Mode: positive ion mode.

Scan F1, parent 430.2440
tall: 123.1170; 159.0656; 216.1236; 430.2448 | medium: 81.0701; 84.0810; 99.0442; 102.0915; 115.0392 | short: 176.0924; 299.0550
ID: [M+H]+ of C21H35NO8, probably COC(=O)CCC(=O)OCCN1C(C)(C)CC(OC(=O)CCC(=O)OC)CC1(C)C. Class: Carboxylic acids and derivatives. tR 8.3 min.
Peaks:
- 81.0701: C6H9+
- 84.0810: C5H10N+ tetrahydropyridinium (piperidine type)
- 99.0442: C5H7O2+
- 102.0915: C5H12NO+
- 115.0392: C5H7O3+
- 123.1170: C9H15+
- 159.0656: C7H11O4+
- 176.0924: C7H14NO4+
- 216.1236: C10H18NO4+
- 430.2448: C21H36NO8+ precursor
Structure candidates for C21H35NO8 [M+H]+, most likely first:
- COC(=O)CCC(=O)OCCN1C(C)(C)CC(OC(=O)CCC(=O)OC)CC1(C)C 77%
- none of these 23%

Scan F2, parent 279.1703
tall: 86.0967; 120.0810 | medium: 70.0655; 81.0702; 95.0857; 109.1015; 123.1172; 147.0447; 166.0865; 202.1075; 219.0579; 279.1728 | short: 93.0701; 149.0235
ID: [M+H]+ of C15H22N2O3; a weak lead is H-Ile-Phe, CCC(C)C(N)C(=O)NC(Cc1ccccc1)C(=O)O or something close to it. tR 8.1 min.
Peaks:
- 70.0655: C4H8N+
- 81.0702: C6H9+ (loss of C9H14N2O3)
- 86.0967: C5H12N+ (loss of C10H11NO3)
- 93.0701: C7H9+ (loss of C8H14N2O3)
- 95.0857: C7H11+ (loss of C8H12N2O3)
- 109.1015: C8H13+ (loss of C7H10N2O3)
- 120.0810: C8H10N+ (loss of C7H13NO3)
- 123.1172: C9H15+ (loss of C6H8N2O3)
- 147.0447: C9H7O2+ (loss of C6H16N2O)
- 149.0235: C8H5O3+ (loss of C7H18N2)
- 166.0865: C9H12NO2+ (loss of C6H11NO)
- 279.1728: C15H23N2O3+ precursor
Structure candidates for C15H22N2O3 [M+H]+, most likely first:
- H-Leu-Phe-OH, CC(C)CC(N)C(=O)NC(Cc1ccccc1)C(=O)O 12%
- H-Phe-Leu-OH, CC(C)CC(NC(=O)C(N)Cc1ccccc1)C(=O)O 6%
- H-Ile-Phe, CCC(C)C(N)C(=O)NC(Cc1ccccc1)C(=O)O 5%
- Phenylalanylisoleucine, CCC(C)C(NC(=O)C(N)Cc1ccccc1)C(=O)O 3%
- none of these 74%

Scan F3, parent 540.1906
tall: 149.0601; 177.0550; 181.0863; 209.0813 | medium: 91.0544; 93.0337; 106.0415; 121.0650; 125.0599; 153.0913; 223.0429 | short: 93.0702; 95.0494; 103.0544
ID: Best ion formula, uncertain: C26H30N5O6S+. This ion alone may not settle the call. tR 8.3 min.
Peaks:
- 91.0544: C7H7+
- 93.0337: C6H5O+
- 93.0702: C7H9+
- 95.0494: C6H7O+
- 103.0544: C8H7+
- 106.0415: C7H6O+•
- 121.0650: C8H9O+
- 125.0599: C7H9O2+
- 149.0601: C9H9O2+
- 153.0913: C9H13O2+
- 177.0550: C10H9O3+
- 181.0863: C10H13O3+
- 209.0813: C11H13O4+
- 223.0429: C11H11O3S+

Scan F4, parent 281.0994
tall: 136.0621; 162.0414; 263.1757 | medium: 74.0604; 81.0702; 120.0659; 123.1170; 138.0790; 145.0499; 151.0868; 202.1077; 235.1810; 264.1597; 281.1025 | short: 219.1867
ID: [M+H]+ of C10H12N6O4; best candidate, uncertain: 3-hydroxy-2-(7H-purin-6-ylcarbamoylamino)butanoic acid, CC(O)C(NC(=O)Nc1ncnc2nc[nH]c12)C(=O)O. tR 8.0 min.
Peaks:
- 74.0604: C3H8NO+
- 81.0702: C6H9+
- 120.0659: C4H10NO3+ (loss of C6H3N5O)
- 136.0621: C5H6N5+ (loss of C5H7NO4)
- 138.0790: C7H10N2O+•
- 145.0499: C6H9O4+ (loss of C4H4N6)
- 151.0868: C8H11N2O+ (loss of C2H2N4O3)
- 162.0414: C6H4N5O+ (loss of C4H9NO3)
- 281.1025: C10H13N6O4+ precursor
Structure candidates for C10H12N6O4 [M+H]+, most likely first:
- 3-hydroxy-2-(7H-purin-6-ylcarbamoylamino)butanoic acid, CC(O)C(NC(=O)Nc1ncnc2nc[nH]c12)C(=O)O 66%
- CC(O)C(NC(=O)Nc1ncnc2[nH]ncc12)C(=O)O 4%
- none of these 30%

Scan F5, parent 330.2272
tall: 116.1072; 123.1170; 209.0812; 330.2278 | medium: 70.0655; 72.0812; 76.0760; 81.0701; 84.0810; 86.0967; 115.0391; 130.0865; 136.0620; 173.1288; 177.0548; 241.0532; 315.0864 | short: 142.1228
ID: C17H32NO5+; most likely C17H31NO5 as [M+H]+. No structure assigned. A better scan would help confirm this. tR 8.0 min.
Peaks:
- 70.0655: C4H8N+
- 72.0812: C4H10N+
- 76.0760: C3H10NO+
- 81.0701: C6H9+
- 84.0810: C5H10N+
- 86.0967: C5H12N+
- 115.0391: C5H7O3+
- 116.1072: C6H14NO+
- 123.1170: C9H15+
- 130.0865: C6H12NO2+
- 142.1228: C8H16NO+ (loss of C9H16O4)
- 177.0548: C10H9O3+ (loss of C7H23NO2)
- 330.2278: C17H32NO5+ precursor
Structure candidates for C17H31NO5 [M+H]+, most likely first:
- COCCN1C(C)(C)CC(OC(=O)CCCC(=O)O)CC1(C)C (in silico) 8%
- COCCN1C(C)(C)CC(OC(=O)CCC(=O)OC)CC1(C)C (in silico) 6%
- none of these 86%

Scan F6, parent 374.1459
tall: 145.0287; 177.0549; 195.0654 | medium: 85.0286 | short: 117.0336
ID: [M+NH4]+ of C16H20O9; a weak lead is COc1cc(C=CC(=O)O)ccc1OC1OC(CO)C(O)C(O)C1O or something close to it. tR 8.2 min.
Peaks:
- 85.0286: C4H5O2+
- 117.0336: C8H5O+
- 145.0287: C9H5O2+
- 177.0549: C10H9O3+ (loss of C6H15NO6)
- 195.0654: C10H11O4+ (loss of C6H13NO5)
Structure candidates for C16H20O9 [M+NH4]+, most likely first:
- COc1cc(C=CC(=O)O)ccc1OC1OC(CO)C(O)C(O)C1O 61%
- Feruloyl Hexoside, COc1cc(C=CC(=O)OC2OC(CO)C(O)C(O)C2O)ccc1O 12%
- none of these 27%

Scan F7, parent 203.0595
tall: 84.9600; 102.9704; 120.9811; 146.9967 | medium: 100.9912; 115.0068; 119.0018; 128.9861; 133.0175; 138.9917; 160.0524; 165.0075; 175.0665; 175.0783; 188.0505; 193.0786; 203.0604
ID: Reads as calcium adduct ion (CaC7H15O4+). tR 7.8 min.

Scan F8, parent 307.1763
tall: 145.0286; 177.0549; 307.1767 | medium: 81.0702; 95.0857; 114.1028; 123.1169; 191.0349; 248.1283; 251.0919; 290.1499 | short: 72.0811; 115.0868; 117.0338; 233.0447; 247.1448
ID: [M+H]+ of C15H22N4O3, probably Feruloyl agmatine, COc1cc(C=CC(=O)NCCCCNC(=N)N)ccc1O. tR 7.9 min.
Peaks:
- 72.0811: C4H10N+
- 81.0702: C6H9+
- 95.0857: C7H11+
- 114.1028: C5H12N3+ (loss of C10H11NO3)
- 115.0868: C5H11N2O+ (loss of C10H12N2O2)
- 117.0338: C8H5O+ (loss of C7H18N4O2)
- 123.1169: C9H15+ (loss of C6H8N4O3)
- 145.0286: C9H5O2+ (loss of C6H18N4O)
- 177.0549: C10H9O3+ feruloyl acylium
- 247.1448: C14H19N2O2+ (loss of CH4N2O)
- 248.1283: C14H18NO3+ (loss of CH5N3)
- 290.1499: C15H20N3O3+ (loss of NH3)
- 307.1767: C15H23N4O3+ precursor
Structure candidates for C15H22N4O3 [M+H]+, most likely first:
- Feruloyl agmatine, COc1cc(C=CC(=O)NCCCCNC(=N)N)ccc1O 74%
- none of these 26%

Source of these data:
Source given for the study: Solanum lycopersicum
Instrument: Q Exactive
Sample: extract: methanol-water (1:1); method: Scherzo column, positive ESI, Q Exactive; material: soil
Project: Tomato Endophyte Positive Mode
Keywords: Tomato, Endophyte
